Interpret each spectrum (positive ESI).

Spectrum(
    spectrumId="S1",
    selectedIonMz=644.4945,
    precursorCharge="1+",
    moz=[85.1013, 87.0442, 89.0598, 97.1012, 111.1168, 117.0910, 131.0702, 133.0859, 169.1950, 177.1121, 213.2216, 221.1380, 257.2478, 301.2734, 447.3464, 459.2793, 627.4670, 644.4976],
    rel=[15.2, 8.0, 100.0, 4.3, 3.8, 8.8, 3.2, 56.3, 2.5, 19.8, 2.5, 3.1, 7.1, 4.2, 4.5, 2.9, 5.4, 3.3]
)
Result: Tentatively CCCCCCCCCCCCOCCOCCOCCOCCOCCOCCOCCOCCOCCOCCO or a related isomer (C32H66O11, [M+NH4]+). Class: Organooxygen compounds. Estimated probability 0.67. Elutes at 649 s.
Possible structures for C32H66O11 [M+NH4]+ (probability): CCCCCCCCCCCCOCCOCCOCCOCCOCCOCCOCCOCCOCCOCCO 0.67; CC(C)CC(C)CC(CC(C)C)OCCOCCOCCOCCOCCOCCOCCOCCOCCOCCO 0.03; none of these 0.30
Assigned peaks: 85.1013 C6H13+; 87.0442 C4H7O2+; 89.0598 C4H9O2+; 97.1012 C7H13+; 117.0910 C6H13O2+; 133.0859 C6H13O3+; 177.1121 C8H17O4+; 257.2478 C16H33O2+; 301.2734 C18H37O3+; 627.4670 C32H67O11+ loss of NH3; 644.4976 precursor

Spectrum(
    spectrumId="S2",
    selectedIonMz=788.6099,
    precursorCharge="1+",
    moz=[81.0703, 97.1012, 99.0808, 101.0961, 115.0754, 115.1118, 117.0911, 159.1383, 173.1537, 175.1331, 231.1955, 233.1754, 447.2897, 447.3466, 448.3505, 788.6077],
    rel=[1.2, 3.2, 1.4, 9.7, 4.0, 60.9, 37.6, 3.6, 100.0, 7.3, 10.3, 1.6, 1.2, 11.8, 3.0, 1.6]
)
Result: Ion C40H86NO13+, likely [M+NH4]+ of C40H82O13; structure open. Estimated probability 0.88. Elutes at 676 s.
Possible structures for C40H82O13 [M+NH4]+ (probability): CCCCOCC(C)OCC(C)OCC(C)OCC(C)OCC(C)OCC(C)OCC(C)OCC(C)OCC(C)OCC(C)OCC(C)OCC(C)O 0.49; CCCCOC(C)COC(C)COC(C)COC(C)COC(C)COC(C)COC(C)COC(C)COC(C)COC(C)COC(C)COC(C)CO 0.15; none of these 0.36
Assigned peaks: 101.0961 C6H13O+; 115.1118 C7H15O+; 117.0911 C6H13O2+; 173.1537 C10H21O2+; 175.1331 C9H19O3+; 231.1955 C13H27O3+; 788.6077 precursor

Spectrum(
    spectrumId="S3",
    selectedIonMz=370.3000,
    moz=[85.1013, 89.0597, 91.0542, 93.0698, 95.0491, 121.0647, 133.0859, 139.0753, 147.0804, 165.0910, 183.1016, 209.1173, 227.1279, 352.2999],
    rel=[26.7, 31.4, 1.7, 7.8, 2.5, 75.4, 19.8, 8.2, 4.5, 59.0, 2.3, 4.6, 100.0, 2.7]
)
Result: Low-mass fragments fit 133.0859 C6H13O3+, 121.0647 C8H9O+, 93.0698 C7H9+, 89.0597 C4H9O2+, 85.1013 C6H13+. Commonly read as 133.0859 (polyethylene glycol unit), 89.0597 (polyethylene glycol unit), though other structures fit. No confident formula. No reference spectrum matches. Elutes at 643 s.

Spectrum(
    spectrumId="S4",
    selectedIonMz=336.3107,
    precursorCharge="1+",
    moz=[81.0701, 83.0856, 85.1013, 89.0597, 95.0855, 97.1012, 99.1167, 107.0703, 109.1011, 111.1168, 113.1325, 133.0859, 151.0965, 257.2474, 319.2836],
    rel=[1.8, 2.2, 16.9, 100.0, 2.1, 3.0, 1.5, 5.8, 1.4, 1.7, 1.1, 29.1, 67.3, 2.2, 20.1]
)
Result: [M+NH4]+ of C18H38O4; probably Triethylene Glycol Monododecyl Ether, CCCCCCCCCCCCOCCOCCOCCO or a near isomer. Estimated probability 0.72. Elutes at 655 s.
Possible structures for C18H38O4 [M+NH4]+ (probability): Triethylene Glycol Monododecyl Ether, CCCCCCCCCCCCOCCOCCOCCO 0.72; 2-[2-[2-(10-methylundecoxy)ethoxy]ethoxy]ethanol, CC(C)CCCCCCCCCOCCOCCOCCO 0.06; 2-[2-[2-(3-methylundecoxy)ethoxy]ethoxy]ethanol, CCCCCCCCC(C)CCOCCOCCOCCO 0.05; 2-[2-[2-(9-methylundecoxy)ethoxy]ethoxy]ethanol, CCC(C)CCCCCCCCOCCOCCOCCO 0.04; 2-[2-[2-(5-methylundecoxy)ethoxy]ethoxy]ethanol, CCCCCCC(C)CCCCOCCOCCOCCO 0.03; none of these 0.10
Assigned peaks: 85.1013 C6H13+; 107.0703 C4H11O3+; 151.0965 C6H15O4+ loss of C12H27N; 319.2836 C18H39O4+ loss of NH3

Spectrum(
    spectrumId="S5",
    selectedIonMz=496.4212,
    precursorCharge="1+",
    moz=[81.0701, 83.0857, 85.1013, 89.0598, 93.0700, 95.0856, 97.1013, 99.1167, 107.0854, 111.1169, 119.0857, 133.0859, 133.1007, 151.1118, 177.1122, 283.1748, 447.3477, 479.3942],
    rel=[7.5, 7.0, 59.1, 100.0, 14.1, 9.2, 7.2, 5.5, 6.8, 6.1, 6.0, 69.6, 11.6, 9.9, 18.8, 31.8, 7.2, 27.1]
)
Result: Tentatively 3,6,9,12,15,18-Hexaoxadotriacontan-1-ol, CCCCCCCCCCCCCCOCCOCCOCCOCCOCCOCCO or a related isomer (C26H54O7, [M+NH4]+). Class: Organooxygen compounds. Estimated probability 0.56. Elutes at 660 s.
Possible structures for C26H54O7 [M+NH4]+ (probability): 3,6,9,12,15,18-Hexaoxadotriacontan-1-ol, CCCCCCCCCCCCCCOCCOCCOCCOCCOCCOCCO 0.56; none of these 0.44
Assigned peaks: 81.0701 C6H9+; 83.0857 C6H11+; 85.1013 C6H13+; 93.0700 C7H9+; 95.0856 C7H11+; 97.1013 C7H13+; 99.1167 C7H15+; 107.0854 C8H11+; 111.1169 C8H15+; 119.0857 C9H11+; 133.1007 C10H13+; 151.1118 C10H15O+; 283.1748 C12H27O7+; 479.3942 C26H55O7+ loss of NH3

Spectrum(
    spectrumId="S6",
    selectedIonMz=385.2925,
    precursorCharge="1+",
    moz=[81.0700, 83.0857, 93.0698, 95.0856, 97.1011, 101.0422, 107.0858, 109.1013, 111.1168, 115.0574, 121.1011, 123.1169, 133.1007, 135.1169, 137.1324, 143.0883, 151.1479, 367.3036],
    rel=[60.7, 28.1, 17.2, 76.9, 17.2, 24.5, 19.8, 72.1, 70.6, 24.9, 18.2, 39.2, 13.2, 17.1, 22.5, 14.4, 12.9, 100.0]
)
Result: Ion formula probably C20H42NaO5+. Class: Organooxygen compounds. This ion alone may not settle the call. Estimated probability 0.90. Elutes at 656 s.
Assigned peaks: 81.0700 C6H9+; 83.0857 C6H11+; 93.0698 C7H9+; 95.0856 C7H11+; 97.1011 C7H13+; 107.0858 C8H11+; 109.1013 C8H13+; 111.1168 C8H15+; 121.1011 C9H13+; 123.1169 C9H15+; 133.1007 C10H13+; 135.1169 C10H15+; 137.1324 C10H17+; 151.1479 C11H19+

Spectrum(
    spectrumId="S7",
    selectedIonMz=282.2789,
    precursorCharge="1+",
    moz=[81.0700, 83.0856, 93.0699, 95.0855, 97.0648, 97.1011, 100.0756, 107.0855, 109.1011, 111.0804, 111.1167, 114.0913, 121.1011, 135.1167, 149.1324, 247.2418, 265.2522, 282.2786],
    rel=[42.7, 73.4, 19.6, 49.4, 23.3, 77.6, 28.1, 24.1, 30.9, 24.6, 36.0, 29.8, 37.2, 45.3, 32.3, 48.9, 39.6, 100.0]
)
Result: Tentatively the lipid FA 18:1 amide (C18H35NO, [M+H]+). Estimated probability 0.52. Elutes at 671 s.
Assigned peaks: 81.0700 C6H9+; 83.0856 C6H11+ loss of C12H25NO; 93.0699 C7H9+ loss of C11H27NO; 95.0855 C7H11+ loss of C11H25NO; 97.0648 C6H9O+ loss of C12H27N; 97.1011 C7H13+ loss of C11H23NO; 100.0756 C5H10NO+ loss of C13H26; 107.0855 C8H11+ loss of C10H25NO; 109.1011 C8H13+ loss of C10H23NO; 111.0804 C7H11O+ loss of C11H25N; 111.1167 C8H15+ loss of C10H21NO; 114.0913 C6H12NO+ loss of C12H24; 121.1011 C9H13+ loss of C9H23NO; 135.1167 C10H15+ loss of C8H21NO; 149.1324 C11H17+ loss of C7H19NO; 247.2418 C18H31+ loss of H2O + NH3; 265.2522 C18H33O+ loss of NH3; 282.2786 precursor

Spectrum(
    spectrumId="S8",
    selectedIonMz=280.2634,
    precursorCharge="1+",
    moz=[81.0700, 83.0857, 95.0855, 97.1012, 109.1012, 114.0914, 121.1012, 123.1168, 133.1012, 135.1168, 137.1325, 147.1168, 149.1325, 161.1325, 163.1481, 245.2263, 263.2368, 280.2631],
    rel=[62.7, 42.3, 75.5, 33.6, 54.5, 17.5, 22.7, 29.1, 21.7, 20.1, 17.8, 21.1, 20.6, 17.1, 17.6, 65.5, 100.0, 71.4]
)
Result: Tentatively the lipid FA 18:2 amide (C18H33NO, [M+H]+). Estimated probability 0.65. Elutes at 659 s.
Assigned peaks: 81.0700 C6H9+ loss of C12H25NO; 83.0857 C6H11+ loss of C12H23NO; 95.0855 C7H11+ loss of C11H23NO; 97.1012 C7H13+ loss of C11H21NO; 109.1012 C8H13+ loss of C10H21NO; 114.0914 C6H12NO+ loss of C12H22; 121.1012 C9H13+ loss of C9H21NO; 123.1168 C9H15+ loss of C9H19NO; 133.1012 C10H13+ loss of C8H21NO; 135.1168 C10H15+ loss of C8H19NO; 137.1325 C10H17+ loss of C8H17NO; 147.1168 C11H15+ loss of C7H19NO; 149.1325 C11H17+ loss of C7H17NO; 163.1481 C12H19+ loss of C6H15NO; 245.2263 C18H29+ loss of H2O + NH3; 263.2368 C18H31O+ loss of NH3; 280.2631 precursor

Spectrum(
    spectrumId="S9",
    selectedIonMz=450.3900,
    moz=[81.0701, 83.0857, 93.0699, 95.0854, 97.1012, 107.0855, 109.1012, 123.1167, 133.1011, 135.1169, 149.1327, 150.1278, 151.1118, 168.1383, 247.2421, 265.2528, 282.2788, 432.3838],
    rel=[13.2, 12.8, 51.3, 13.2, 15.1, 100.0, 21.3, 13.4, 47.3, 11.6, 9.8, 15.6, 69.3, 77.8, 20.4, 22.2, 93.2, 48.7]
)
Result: Low-mass fragments fit 168.1383 C10H18NO+, 151.1118 C10H15O+, 150.1278 C10H16N+, 149.1327 C11H17+, 135.1169 C10H15+, 133.1011 C10H13+, 123.1167 C9H15+, 109.1012 C8H13+, 107.0855 C8H11+, 97.1012 C7H13+, 95.0854 C7H11+, 93.0699 C7H9+, 83.0857 C6H11+, 81.0701 C6H9+. No confident formula. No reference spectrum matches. Elutes at 680 s.

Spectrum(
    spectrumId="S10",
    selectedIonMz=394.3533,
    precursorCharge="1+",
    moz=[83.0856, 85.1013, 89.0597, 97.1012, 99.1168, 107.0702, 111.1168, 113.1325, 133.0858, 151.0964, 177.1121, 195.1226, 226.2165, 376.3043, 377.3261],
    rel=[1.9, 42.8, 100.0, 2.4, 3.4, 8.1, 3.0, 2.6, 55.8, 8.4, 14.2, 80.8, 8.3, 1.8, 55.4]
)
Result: Neutral losses: NH3 to 377.3261. Low-mass fragments fit 133.0858 C6H13O3+, 107.0702 C4H11O3+, 89.0597 C4H9O2+, 85.1013 C6H13+. Commonly read as 133.0858 (polyethylene glycol unit), 89.0597 (polyethylene glycol unit), though other structures fit. No confident formula. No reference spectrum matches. Elutes at 653 s.

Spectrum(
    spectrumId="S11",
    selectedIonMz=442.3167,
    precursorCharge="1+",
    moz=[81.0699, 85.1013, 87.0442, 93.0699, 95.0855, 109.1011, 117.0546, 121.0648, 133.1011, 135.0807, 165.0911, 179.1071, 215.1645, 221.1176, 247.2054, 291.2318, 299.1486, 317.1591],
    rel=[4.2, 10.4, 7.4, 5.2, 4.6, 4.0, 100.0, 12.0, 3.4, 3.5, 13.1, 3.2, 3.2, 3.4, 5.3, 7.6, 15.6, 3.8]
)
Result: Tentatively CCCCCCCCCc1ccc(OCCOCCOCCOCC(=O)OC)cc1 or a related isomer (C24H40O6, [M+NH4]+). Class: Phenol ethers. Estimated probability 0.52. Elutes at 659 s.
Possible structures for C24H40O6 [M+NH4]+ (probability): CCCCCCCCCc1ccc(OCCOCCOCCOCC(=O)OC)cc1 0.43; CCCCCCC(C)(C)c1ccc(OCCOCCOCCOCC(=O)OC)cc1 (in silico) 0.04; none of these 0.53
Assigned peaks: 81.0699 C6H9+; 85.1013 C6H13+; 87.0442 C4H7O2+; 93.0699 C7H9+; 95.0855 C7H11+; 109.1011 C8H13+; 117.0546 C5H9O3+; 121.0648 C8H9O+; 165.0911 C10H13O2+; 247.2054 C17H27O+ loss of C7H17NO5; 291.2318 C19H31O2+ loss of C5H13NO4; 299.1486 C15H23O6+ loss of C9H21N

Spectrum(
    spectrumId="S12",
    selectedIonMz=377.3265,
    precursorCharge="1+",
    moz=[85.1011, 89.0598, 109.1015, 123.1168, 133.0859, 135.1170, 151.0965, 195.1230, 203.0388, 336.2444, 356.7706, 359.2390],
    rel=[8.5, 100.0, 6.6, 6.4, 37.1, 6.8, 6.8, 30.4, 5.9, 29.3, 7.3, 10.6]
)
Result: Tentatively 2-[2-[2-(2-tridecoxyethoxy)ethoxy]ethoxy]ethanol, CCCCCCCCCCCCCOCCOCCOCCOCCO or a related isomer (C21H44O5, [M+H]+). Class: Organooxygen compounds. Estimated probability 0.58. Elutes at 668 s.
Possible structures for C21H44O5 [M+H]+ (probability): 2-[2-[2-(2-tridecoxyethoxy)ethoxy]ethoxy]ethanol, CCCCCCCCCCCCCOCCOCCOCCOCCO 0.58; none of these 0.42
Assigned peaks: 85.1011 C6H13+; 109.1015 C8H13+; 123.1168 C9H15+; 135.1170 C10H15+; 151.0965 C6H15O4+; 195.1230 C8H19O5+ loss of C13H26

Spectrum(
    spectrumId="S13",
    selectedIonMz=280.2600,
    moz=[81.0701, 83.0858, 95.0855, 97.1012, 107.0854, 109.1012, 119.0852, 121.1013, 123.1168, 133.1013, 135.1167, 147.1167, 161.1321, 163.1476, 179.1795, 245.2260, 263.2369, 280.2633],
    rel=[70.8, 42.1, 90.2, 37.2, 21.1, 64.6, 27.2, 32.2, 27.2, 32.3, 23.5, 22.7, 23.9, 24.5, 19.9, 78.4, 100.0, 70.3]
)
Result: No confident formula. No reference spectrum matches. Elutes at 674 s.

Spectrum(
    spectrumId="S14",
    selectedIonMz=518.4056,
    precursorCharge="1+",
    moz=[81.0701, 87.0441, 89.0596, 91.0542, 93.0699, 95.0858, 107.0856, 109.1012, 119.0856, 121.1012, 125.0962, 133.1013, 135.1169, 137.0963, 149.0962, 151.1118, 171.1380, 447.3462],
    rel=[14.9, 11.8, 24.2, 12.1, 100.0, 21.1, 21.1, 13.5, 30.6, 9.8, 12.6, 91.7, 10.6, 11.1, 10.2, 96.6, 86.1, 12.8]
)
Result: Ion formula probably C28H56NO7+. Estimated probability 0.60. Elutes at 666 s.
Assigned peaks: 81.0701 C6H9+; 87.0441 C4H7O2+; 91.0542 C7H7+; 93.0699 C7H9+; 95.0858 C7H11+; 107.0856 C8H11+; 109.1012 C8H13+; 119.0856 C9H11+; 121.1012 C9H13+; 125.0962 C8H13O+; 133.1013 C10H13+; 135.1169 C10H15+; 137.0963 C9H13O+; 149.0962 C10H13O+; 151.1118 C10H15O+; 171.1380 C10H19O2+; 447.3462 C28H47O4+ loss of H9NO3

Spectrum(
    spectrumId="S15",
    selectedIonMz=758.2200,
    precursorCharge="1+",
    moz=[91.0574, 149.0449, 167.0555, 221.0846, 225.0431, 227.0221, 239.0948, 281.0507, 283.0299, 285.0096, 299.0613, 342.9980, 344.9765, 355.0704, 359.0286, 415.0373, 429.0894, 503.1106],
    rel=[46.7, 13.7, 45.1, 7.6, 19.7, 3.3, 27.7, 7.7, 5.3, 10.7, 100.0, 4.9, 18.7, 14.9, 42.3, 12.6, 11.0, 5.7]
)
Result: Likely siloxane background ion. Estimated probability 0.95. Elutes at 677 s.

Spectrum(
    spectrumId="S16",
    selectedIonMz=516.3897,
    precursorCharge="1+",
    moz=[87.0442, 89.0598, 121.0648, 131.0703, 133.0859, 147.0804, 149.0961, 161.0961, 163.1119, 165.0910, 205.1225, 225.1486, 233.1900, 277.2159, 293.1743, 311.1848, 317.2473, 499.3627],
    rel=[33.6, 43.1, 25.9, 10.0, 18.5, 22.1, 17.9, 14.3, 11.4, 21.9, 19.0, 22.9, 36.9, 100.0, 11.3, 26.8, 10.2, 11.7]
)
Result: Ion C28H54NO7+, likely [M+NH4]+ of C28H50O7; structure open. Estimated probability 0.88. Elutes at 644 s.
Possible structures for C28H50O7 [M+NH4]+ (probability): CCOCCOCCOCCOCCOCCOCCOc1ccc(C(C)(C)CC(C)(C)C)cc1 (in silico) 0.07; CCCCCCCCCCc1ccc(OCCOCCOCCOCCOCCOCCO)cc1 0.04; none of these 0.89
Assigned peaks: 87.0442 C4H7O2+; 121.0648 C8H9O+; 131.0703 C6H11O3+; 147.0804 C10H11O+; 149.0961 C10H13O+; 161.0961 C11H13O+; 163.1119 C11H15O+; 165.0910 C10H13O2+; 205.1225 C13H17O2+; 225.1486 C13H21O3+; 233.1900 C16H25O+; 277.2159 C18H29O2+; 499.3627 C28H51O7+ loss of NH3

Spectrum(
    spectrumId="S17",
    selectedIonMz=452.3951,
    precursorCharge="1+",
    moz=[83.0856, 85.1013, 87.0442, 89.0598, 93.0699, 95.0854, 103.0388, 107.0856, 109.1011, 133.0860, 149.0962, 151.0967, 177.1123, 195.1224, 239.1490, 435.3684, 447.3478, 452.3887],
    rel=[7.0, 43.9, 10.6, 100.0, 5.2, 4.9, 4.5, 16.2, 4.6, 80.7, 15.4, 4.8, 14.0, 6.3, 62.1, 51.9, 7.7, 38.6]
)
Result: Tentatively CCCCCCCCCCCCCCOCCOCCOCCOCCOCCO or a related isomer (C24H50O6, [M+NH4]+). Estimated probability 0.52. Elutes at 660 s.
Possible structures for C24H50O6 [M+NH4]+ (probability): CCCCCCCCCCCCCCOCCOCCOCCOCCOCCO 0.22; none of these 0.78
Assigned peaks: 83.0856 C6H11+; 85.1013 C6H13+; 87.0442 C4H7O2+; 93.0699 C7H9+; 95.0854 C7H11+; 103.0388 C4H7O3+; 107.0856 C8H11+; 109.1011 C8H13+; 149.0962 C10H13O+; 151.0967 C6H15O4+; 195.1224 C8H19O5+; 239.1490 C10H23O6+; 435.3684 C24H51O6+ loss of NH3

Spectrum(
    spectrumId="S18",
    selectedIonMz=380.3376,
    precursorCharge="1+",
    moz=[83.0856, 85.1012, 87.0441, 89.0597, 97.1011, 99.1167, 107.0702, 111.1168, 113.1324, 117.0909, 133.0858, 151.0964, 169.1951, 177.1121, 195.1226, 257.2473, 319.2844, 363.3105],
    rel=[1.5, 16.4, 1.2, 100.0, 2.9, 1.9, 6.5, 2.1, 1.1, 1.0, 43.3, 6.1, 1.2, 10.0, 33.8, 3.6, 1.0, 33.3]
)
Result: [M+NH4]+ of C20H42O5; probably 3,6,9,12-Tetraoxatetracosan-1-ol, CCCCCCCCCCCCOCCOCCOCCOCCO or a near isomer. Class: Organooxygen compounds. Estimated probability 0.83. Elutes at 654 s.
Possible structures for C20H42O5 [M+NH4]+ (probability): 3,6,9,12-Tetraoxatetracosan-1-ol, CCCCCCCCCCCCOCCOCCOCCOCCO 0.83; 2-[2-[2-[2-(3-methylundecoxy)ethoxy]ethoxy]ethoxy]ethanol, CCCCCCCCC(C)CCOCCOCCOCCOCCO 0.06; none of these 0.11
Assigned peaks: 85.1012 C6H13+; 107.0702 C4H11O3+; 151.0964 C6H15O4+; 195.1226 C8H19O5+ loss of C12H27N; 363.3105 C20H43O5+ loss of NH3

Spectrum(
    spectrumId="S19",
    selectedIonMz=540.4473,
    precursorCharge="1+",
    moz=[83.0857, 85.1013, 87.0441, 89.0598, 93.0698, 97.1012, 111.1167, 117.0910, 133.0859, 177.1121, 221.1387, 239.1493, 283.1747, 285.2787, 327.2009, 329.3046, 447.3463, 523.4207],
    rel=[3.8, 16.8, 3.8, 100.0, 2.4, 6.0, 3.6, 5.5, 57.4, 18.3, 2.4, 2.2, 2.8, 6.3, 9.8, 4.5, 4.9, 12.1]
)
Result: Tentatively CCCCCCCCCCCCCCOCCOCCOCCOCCOCCOCCOCCO or a related isomer (C28H58O8, [M+NH4]+). Estimated probability 0.52. Elutes at 678 s.
Possible structures for C28H58O8 [M+NH4]+ (probability): CCCCCCCCCCCCCCOCCOCCOCCOCCOCCOCCOCCO 0.52; none of these 0.48
Assigned peaks: 85.1013 C6H13+; 97.1012 C7H13+; 117.0910 C6H13O2+; 285.2787 C18H37O2+; 327.2009 C14H31O8+; 523.4207 C28H59O8+ loss of NH3

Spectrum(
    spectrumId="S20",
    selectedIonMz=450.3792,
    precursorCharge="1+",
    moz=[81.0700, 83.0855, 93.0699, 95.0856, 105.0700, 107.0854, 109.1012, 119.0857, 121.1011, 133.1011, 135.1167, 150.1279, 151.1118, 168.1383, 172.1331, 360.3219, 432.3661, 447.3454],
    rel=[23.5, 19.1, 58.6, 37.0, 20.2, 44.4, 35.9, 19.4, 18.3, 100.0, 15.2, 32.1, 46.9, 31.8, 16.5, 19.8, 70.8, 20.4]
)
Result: Low-mass fragments fit 172.1331 C9H18NO2+, 168.1383 C10H18NO+, 151.1118 C10H15O+, 150.1279 C10H16N+, 135.1167 C10H15+, 133.1011 C10H13+, 121.1011 C9H13+, 119.0857 C9H11+, 109.1012 C8H13+, 107.0854 C8H11+, 105.0700 C8H9+, 95.0856 C7H11+, 93.0699 C7H9+, 83.0855 C6H11+, 81.0700 C6H9+. No confident formula. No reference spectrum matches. Elutes at 651 s.

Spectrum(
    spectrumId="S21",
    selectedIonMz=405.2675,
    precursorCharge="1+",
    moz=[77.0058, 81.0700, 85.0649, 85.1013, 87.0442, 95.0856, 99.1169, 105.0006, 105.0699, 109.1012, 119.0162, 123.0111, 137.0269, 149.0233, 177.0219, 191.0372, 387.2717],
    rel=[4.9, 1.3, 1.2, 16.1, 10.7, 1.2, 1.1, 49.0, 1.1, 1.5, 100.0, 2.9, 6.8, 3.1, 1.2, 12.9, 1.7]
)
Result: Ion C21H41O5S+, likely [M+H]+ of C21H40O5S; structure open. Estimated probability 0.81. Elutes at 669 s.
Assigned peaks: 77.0058 C2H5OS+; 85.1013 C6H13+; 87.0442 C4H7O2+; 105.0006 C3H5O2S+; 119.0162 C4H7O2S+; 137.0269 C4H9O3S+; 191.0372 C7H11O4S+

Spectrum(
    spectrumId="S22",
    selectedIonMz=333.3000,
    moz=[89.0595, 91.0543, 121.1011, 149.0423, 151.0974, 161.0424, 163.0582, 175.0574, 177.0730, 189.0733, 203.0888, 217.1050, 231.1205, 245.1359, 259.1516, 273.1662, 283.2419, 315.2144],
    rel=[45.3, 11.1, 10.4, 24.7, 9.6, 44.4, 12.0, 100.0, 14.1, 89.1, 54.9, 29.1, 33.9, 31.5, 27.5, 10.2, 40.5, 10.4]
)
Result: Ion C19H41O4+, likely [M+H]+ of C19H40O4; structure open. Elutes at 669 s.

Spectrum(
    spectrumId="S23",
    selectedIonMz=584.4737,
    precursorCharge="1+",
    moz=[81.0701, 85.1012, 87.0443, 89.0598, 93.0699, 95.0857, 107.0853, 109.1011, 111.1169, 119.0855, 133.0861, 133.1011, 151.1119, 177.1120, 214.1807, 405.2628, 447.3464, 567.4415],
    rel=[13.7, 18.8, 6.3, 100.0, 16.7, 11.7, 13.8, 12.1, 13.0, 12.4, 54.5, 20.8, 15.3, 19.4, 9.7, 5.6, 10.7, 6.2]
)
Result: Ion formula probably C30H66NO9+. A better scan would help confirm this. Estimated probability 0.72. Elutes at 679 s.
Possible structures for C30H62O9 [M+NH4]+ (probability): CCCCCCCCCCCCCCOCCOCCOCCOCCOCCOCCOCCOCCO 0.28; CCCCCCCCOCCOCCOCCOCCOCCOCCOCCOCCOCCCCCC 0.04; none of these 0.68
Assigned peaks: 81.0701 C6H9+; 85.1012 C6H13+; 87.0443 C4H7O2+; 89.0598 C4H9O2+; 93.0699 C7H9+; 95.0857 C7H11+; 107.0853 C8H11+; 109.1011 C8H13+; 111.1169 C8H15+; 119.0855 C9H11+; 133.0861 C6H13O3+; 133.1011 C10H13+; 151.1119 C10H15O+; 177.1120 C8H17O4+; 214.1807 C12H24NO2+

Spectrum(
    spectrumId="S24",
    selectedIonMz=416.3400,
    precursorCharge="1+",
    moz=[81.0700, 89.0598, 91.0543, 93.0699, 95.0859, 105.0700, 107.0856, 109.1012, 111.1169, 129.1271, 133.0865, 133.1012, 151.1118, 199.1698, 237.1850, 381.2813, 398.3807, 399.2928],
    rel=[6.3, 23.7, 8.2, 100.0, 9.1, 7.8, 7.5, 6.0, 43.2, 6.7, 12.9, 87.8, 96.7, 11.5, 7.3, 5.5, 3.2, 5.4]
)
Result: Low-mass fragments fit 151.1118 C10H15O+, 133.1012 C10H13+, 133.0865 C6H13O3+, 129.1271 C8H17O+, 111.1169 C8H15+, 109.1012 C8H13+, 107.0856 C8H11+, 105.0700 C8H9+, 95.0859 C7H11+, 93.0699 C7H9+, 91.0543 C7H7+, 89.0598 C4H9O2+, 81.0700 C6H9+. Commonly read as 89.0598 (polyethylene glycol unit), though other structures fit. No confident formula. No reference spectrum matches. Elutes at 662 s.

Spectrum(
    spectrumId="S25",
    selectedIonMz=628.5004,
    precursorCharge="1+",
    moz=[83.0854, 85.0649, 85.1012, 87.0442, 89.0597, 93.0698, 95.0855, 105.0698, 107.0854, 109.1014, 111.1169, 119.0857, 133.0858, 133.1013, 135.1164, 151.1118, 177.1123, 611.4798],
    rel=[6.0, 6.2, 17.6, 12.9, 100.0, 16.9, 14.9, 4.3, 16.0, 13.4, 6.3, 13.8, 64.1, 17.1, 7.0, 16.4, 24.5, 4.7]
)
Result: Ion C32H70NO10+, likely [M+NH4]+ of C32H66O10; structure open. A better scan would help confirm this. Estimated probability 0.74. Elutes at 678 s.
Possible structures for C32H66O10 [M+NH4]+ (probability): CCCCCCCCCCCCCCOCCOCCOCCOCCOCCOCCOCCOCCOCCO 0.28; CCCCCCCCOCCOCCOCCOCCOCCOCCOCCOCCOCCOCCCCCC 0.08; CCCCCCCOCCOCCOCCOCCOCCOCCOCCOCCOCCOCCCCCCC 0.07; none of these 0.57
Assigned peaks: 83.0854 C6H11+; 85.0649 C5H9O+; 85.1012 C6H13+; 87.0442 C4H7O2+; 89.0597 C4H9O2+; 93.0698 C7H9+; 95.0855 C7H11+; 105.0698 C8H9+; 107.0854 C8H11+; 109.1014 C8H13+; 111.1169 C8H15+; 119.0857 C9H11+; 133.0858 C6H13O3+; 133.1013 C10H13+; 135.1164 C10H15+; 151.1118 C10H15O+; 177.1123 C8H17O4+

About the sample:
Source given for the study: environmental samples
Mass spectrometer: Q Exactive
Study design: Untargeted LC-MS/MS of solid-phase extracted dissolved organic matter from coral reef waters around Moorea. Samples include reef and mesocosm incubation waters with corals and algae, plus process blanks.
Extract: solid-phase extraction (PPL)
Setting: coral reef, Moorea
Material: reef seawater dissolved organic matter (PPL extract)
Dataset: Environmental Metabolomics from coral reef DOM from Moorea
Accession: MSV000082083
